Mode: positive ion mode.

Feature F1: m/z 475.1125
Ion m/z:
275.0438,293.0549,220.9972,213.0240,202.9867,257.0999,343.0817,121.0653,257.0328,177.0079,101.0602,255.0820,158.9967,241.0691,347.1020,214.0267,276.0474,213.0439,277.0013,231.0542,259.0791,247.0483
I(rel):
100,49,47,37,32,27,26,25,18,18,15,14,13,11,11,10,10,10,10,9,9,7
Likely iron adduct ion: FeC16H27N4O9+. Observed at 2.8 min.

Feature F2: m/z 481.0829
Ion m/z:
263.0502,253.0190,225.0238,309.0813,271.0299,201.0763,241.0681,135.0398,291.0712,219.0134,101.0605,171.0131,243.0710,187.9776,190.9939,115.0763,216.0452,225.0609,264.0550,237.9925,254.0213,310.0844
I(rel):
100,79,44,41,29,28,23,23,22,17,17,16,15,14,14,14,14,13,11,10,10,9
Small ions: 115.0763 C6H11O2+, 101.0605 C5H9O2+. No formula scored well. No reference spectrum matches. Observed at 2.8 min.

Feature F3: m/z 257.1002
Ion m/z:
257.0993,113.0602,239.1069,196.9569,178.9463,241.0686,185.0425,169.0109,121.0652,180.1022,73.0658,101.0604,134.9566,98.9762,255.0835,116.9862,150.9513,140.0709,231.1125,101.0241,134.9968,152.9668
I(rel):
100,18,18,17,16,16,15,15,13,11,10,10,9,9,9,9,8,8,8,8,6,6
Small ions: 121.0652 C8H9O+, 113.0602 C6H9O2+, 101.0604 C5H9O2+, 101.0241 C4H5O3+, 73.0658 C4H9O+. No formula scored well. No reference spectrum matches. Observed at 2.8 min.

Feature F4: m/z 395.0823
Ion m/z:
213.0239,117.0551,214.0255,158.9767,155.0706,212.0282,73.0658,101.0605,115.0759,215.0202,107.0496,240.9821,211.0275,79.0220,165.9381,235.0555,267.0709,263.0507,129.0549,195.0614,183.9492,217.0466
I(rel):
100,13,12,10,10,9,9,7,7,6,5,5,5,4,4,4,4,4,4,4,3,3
Small ions: 117.0551 C5H9O3+, 115.0759 C6H11O2+, 107.0496 C7H7O+, 101.0605 C5H9O2+. No formula scored well. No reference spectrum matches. Observed at 2.8 min.

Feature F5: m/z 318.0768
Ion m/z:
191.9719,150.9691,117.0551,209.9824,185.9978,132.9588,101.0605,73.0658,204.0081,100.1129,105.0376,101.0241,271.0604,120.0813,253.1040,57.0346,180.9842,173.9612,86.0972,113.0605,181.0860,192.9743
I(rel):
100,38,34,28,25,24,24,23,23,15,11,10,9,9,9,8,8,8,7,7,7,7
Small ions: 120.0813 C8H10N+, 117.0551 C5H9O3+, 113.0605 C6H9O2+, 101.0605 C5H9O2+, 101.0241 C4H5O3+, 100.1129 C6H14N+, 86.0972 C5H12N+, 73.0658 C4H9O+. No formula scored well. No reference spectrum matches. Observed at 2.8 min.

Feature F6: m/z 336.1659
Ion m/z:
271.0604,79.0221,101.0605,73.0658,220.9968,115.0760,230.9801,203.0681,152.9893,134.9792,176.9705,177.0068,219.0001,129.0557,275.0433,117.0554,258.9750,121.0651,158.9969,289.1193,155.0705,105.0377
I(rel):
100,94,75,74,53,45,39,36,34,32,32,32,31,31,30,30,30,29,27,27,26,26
Ion formula probably C14H26NO8+. A better scan would help confirm this. Much of the strong signal is not assigned to this ion. Observed at 2.8 min.

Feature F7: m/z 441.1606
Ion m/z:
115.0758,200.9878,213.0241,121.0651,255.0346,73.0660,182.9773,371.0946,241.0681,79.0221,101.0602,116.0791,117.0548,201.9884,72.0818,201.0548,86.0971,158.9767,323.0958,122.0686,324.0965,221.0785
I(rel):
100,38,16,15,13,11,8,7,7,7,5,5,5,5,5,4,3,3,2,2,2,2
Small ions: 121.0651 C8H9O+, 115.0758 C6H11O2+, 101.0602 C5H9O2+. No formula scored well. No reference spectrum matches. Observed at 2.8 min.

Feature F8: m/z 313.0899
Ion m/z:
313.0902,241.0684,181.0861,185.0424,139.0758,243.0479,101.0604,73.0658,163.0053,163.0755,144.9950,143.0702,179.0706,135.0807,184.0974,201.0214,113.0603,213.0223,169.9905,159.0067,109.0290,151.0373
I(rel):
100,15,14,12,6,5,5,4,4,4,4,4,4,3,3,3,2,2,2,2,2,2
Ion formula probably C12H18NaO8+. This ion alone may not settle the call. Observed at 2.8 min.
Assigned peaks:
- 73.0658 C4H9O+
- 101.0604 C5H9O2+
- 109.0290 C6H5O2+
- 113.0603 C6H9O2+
- 135.0807 C9H11O+
- 139.0758 C8H11O2+
- 143.0702 C7H11O3+
- 151.0373 C6H8NaO3+
- 163.0755 C10H11O2+
- 179.0706 C10H11O3+
- 181.0861 C10H13O3+
- 185.0424 C6H10NaO5+
- 241.0684 C9H14NaO6+ loss of C3H4O2
- 243.0479 C8H12NaO7+ loss of C4H6O
- 313.0902 C12H18NaO8+ (precursor)

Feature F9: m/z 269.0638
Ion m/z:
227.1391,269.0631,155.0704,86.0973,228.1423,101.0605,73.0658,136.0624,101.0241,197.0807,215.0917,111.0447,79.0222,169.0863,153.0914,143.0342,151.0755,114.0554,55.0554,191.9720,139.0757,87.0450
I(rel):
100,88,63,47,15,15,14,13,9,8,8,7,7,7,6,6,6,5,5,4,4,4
Small ions: 114.0554 C5H8NO2+, 111.0447 C6H7O2+, 101.0605 C5H9O2+, 101.0241 C4H5O3+, 73.0658 C4H9O+. No formula scored well. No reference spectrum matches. Observed at 2.8 min.

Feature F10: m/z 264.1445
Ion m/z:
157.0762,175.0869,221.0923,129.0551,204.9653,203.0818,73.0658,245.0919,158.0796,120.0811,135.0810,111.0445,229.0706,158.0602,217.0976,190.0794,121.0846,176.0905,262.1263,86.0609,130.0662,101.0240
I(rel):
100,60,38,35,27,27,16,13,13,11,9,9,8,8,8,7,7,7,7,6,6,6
Ion formula probably C11H22NO6+. A better scan would help confirm this. Much of the strong signal is not assigned to this ion. Observed at 2.8 min.

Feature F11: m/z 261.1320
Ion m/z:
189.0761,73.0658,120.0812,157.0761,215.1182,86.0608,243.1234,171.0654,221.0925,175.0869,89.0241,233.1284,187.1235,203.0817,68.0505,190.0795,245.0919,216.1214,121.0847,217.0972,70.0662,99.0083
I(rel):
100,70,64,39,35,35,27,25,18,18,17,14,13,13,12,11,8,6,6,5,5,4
Losses from the precursor: H2O to 243.1234. Small ions: 120.0812 C8H10N+, 86.0608 C4H8NO+, 73.0658 C4H9O+, 68.0505 C4H6N+. No formula scored well. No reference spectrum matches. Observed at 2.8 min.

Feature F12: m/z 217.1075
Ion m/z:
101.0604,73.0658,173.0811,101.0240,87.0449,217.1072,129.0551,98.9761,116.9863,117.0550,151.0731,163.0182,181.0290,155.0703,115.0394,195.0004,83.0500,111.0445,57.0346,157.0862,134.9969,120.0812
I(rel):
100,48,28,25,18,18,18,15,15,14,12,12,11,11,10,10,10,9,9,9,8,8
Tentative formulas, best first: C10H17O5+, score 0.56. The first would be C10H16O5 as [M+H]+. Assuming C10H17O5+: main product ions: 173.0811 C8H13O4+, 157.0862 C8H13O3+, 155.0703 C8H11O3+, 129.0551 C6H9O3+, 117.0550 C5H9O3+, 115.0394 C5H7O3+, 111.0445 C6H7O2+, 101.0604 C5H9O2+, 101.0240 C4H5O3+, 87.0449 C4H7O2+, 83.0500 C5H7O+, 73.0658 C4H9O+, 57.0346 C3H5O+. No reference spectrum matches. Observed at 2.8 min.

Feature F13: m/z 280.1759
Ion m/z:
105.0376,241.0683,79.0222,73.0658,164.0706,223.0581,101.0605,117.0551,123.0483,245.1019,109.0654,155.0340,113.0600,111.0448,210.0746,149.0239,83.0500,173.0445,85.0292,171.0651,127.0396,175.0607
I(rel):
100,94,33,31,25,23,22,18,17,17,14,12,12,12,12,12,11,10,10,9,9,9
Small ions: 117.0551 C5H9O3+, 101.0605 C5H9O2+. No formula scored well. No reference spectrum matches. Observed at 2.8 min.

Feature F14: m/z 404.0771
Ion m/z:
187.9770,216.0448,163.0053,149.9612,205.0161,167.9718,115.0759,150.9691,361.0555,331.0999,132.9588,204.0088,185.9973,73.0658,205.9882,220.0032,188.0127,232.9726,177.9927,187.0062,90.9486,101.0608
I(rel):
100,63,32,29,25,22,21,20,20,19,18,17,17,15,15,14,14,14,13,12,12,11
Likely iron adduct ion: FeC16H23NO6Na+. Observed at 2.8 min.

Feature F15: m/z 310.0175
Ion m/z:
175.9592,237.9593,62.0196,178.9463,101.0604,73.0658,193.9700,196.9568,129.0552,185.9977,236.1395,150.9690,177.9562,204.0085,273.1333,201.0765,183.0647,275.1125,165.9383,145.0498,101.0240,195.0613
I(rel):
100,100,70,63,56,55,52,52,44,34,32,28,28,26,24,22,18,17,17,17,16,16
Small ions: 101.0604 C5H9O2+, 101.0240 C4H5O3+, 73.0658 C4H9O+. No formula scored well. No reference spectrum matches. Observed at 2.8 min.

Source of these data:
Source: Fusarium fujikuroi
Instrument: Q Exactive
Treatment: unconditioned medium control
Material: culture extract
Medium: low-nitrogen ICI medium (6 mM NH4NO3)
Data set: Fusarium
Repository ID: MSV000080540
